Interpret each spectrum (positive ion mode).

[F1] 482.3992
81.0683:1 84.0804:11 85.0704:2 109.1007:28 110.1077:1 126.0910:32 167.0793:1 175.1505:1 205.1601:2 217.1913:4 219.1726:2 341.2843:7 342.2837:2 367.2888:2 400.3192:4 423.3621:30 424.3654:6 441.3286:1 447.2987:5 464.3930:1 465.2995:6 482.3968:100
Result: By mass alone: 84.0804 C5H10N+. Ranked ion formulas (unconfirmed): C32H52NO2+, score 0.70. If right, neutral C32H51NO2, [M+H]+. RT = 351 s

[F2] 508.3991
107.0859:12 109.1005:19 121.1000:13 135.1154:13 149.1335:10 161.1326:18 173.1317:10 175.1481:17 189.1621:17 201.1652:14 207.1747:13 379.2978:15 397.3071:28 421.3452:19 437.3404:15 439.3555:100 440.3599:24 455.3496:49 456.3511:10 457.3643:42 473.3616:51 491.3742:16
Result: Losses from the precursor: NH3 to 491.3742, H2O + NH3 to 473.3616. Ion C30H54NO5+, likely [M+NH4]+ of C30H50O5; structure open. RT = 349 s

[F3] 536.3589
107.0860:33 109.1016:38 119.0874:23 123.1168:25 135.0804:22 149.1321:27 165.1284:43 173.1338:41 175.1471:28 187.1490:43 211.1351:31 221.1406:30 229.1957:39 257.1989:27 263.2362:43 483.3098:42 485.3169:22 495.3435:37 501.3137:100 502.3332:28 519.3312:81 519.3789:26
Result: Losses from the precursor: NH3 to 519.3312. Ion formula C30H50NO7+; adduct and structure open. This scan alone may not settle the call. RT = 344 s

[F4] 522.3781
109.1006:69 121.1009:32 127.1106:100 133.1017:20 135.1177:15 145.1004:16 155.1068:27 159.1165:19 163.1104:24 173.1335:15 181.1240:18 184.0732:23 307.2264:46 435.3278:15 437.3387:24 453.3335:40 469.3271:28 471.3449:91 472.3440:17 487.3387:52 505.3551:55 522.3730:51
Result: Losses from the precursor: NH3 to 505.3551, H2O + NH3 to 487.3387. Ion C30H52NO6+, likely [M+NH4]+ of C30H48O6; structure open. This scan alone may not settle the call. RT = 349 s

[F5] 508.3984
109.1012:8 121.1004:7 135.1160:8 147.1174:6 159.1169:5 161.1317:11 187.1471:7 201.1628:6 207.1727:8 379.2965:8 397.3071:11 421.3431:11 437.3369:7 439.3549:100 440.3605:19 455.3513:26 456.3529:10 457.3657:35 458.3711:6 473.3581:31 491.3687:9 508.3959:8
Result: Losses from the precursor: H2O + NH3 to 473.3581. Ion C30H54NO5+, likely [M+NH4]+ of C30H50O5; structure open. RT = 344 s

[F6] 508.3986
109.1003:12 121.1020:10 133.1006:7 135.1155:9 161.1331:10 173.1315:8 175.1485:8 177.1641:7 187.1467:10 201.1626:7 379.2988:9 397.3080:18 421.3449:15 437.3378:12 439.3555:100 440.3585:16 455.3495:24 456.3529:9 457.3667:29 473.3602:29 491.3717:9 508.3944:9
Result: Losses from the precursor: H2O + NH3 to 473.3602. Ion C30H54NO5+, likely [M+NH4]+ of C30H50O5; structure open. RT = 346 s

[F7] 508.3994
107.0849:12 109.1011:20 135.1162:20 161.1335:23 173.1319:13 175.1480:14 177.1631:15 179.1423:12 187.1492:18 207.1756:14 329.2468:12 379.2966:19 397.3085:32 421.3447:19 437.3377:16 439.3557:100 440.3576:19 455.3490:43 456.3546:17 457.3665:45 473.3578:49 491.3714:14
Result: Losses from the precursor: NH3 to 491.3714, H2O + NH3 to 473.3578. Ion C30H54NO5+, likely [M+NH4]+ of C30H50O5; structure open. RT = 350 s

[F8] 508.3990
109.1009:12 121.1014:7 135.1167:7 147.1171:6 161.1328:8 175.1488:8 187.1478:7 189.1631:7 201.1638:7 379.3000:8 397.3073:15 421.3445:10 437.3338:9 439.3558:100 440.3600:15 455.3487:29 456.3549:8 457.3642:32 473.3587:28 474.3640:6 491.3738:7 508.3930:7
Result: Losses from the precursor: H2O + NH3 to 473.3587. Ion C30H54NO5+, likely [M+NH4]+ of C30H50O5; structure open. RT = 345 s

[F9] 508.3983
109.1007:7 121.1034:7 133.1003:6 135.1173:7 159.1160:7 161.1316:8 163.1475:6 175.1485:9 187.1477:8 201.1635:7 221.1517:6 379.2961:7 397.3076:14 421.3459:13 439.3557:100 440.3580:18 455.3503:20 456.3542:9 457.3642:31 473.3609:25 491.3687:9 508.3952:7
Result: Losses from the precursor: H2O + NH3 to 473.3609. Ion C30H54NO5+, likely [M+NH4]+ of C30H50O5; structure open. RT = 344 s

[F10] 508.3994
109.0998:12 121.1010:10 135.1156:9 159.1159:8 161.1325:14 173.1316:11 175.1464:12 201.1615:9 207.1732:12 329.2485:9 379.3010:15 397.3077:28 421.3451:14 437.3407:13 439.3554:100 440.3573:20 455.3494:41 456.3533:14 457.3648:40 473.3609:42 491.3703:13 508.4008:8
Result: Losses from the precursor: NH3 to 491.3703, H2O + NH3 to 473.3609. Ion C30H54NO5+, likely [M+NH4]+ of C30H50O5; structure open. RT = 347 s

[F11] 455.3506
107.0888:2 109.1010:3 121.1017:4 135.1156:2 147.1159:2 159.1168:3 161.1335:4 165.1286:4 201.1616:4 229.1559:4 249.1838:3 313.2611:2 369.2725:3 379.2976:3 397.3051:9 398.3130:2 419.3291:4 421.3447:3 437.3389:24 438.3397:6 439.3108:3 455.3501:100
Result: Losses from the precursor: H2O to 437.3389, 2 H2O to 419.3291. Tentative composition C30H47O3+. RT = 346 s

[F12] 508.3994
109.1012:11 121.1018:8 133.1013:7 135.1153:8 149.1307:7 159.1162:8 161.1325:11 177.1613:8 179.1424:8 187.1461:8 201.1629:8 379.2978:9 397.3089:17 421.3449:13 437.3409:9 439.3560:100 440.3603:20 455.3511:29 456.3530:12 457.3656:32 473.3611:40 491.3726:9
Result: Losses from the precursor: H2O + NH3 to 473.3611. Ion C30H54NO5+, likely [M+NH4]+ of C30H50O5; structure open. RT = 345 s

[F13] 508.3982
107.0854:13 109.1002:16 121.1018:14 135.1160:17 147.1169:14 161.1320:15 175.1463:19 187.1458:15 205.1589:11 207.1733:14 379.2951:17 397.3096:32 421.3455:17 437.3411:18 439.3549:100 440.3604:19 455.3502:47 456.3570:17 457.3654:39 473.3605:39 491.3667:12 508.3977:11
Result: Losses from the precursor: NH3 to 491.3667, H2O + NH3 to 473.3605. Ion C30H54NO5+, likely [M+NH4]+ of C30H50O5; structure open. RT = 350 s

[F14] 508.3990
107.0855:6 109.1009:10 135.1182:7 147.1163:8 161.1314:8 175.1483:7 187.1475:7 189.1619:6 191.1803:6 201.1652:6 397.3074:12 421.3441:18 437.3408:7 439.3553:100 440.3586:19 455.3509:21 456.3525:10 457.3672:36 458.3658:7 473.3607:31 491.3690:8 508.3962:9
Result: Losses from the precursor: H2O + NH3 to 473.3607. Ion C30H54NO5+, likely [M+NH4]+ of C30H50O5; structure open. RT = 343 s

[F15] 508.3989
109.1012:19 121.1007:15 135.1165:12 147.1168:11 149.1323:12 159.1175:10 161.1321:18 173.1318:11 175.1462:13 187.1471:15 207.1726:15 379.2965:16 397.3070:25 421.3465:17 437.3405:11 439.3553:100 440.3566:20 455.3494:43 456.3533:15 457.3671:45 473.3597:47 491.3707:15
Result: Losses from the precursor: NH3 to 491.3707, H2O + NH3 to 473.3597. Ion C30H54NO5+, likely [M+NH4]+ of C30H50O5; structure open. RT = 348 s

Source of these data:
Organism: Euphorbia fiherenensis
Acquired on: Maxis II q-TOF
Study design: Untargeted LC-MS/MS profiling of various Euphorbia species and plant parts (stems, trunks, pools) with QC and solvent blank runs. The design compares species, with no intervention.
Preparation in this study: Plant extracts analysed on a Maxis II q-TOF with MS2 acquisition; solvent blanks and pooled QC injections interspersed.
Project: Various plant parts
Tags: Euphorbia, LC-MS
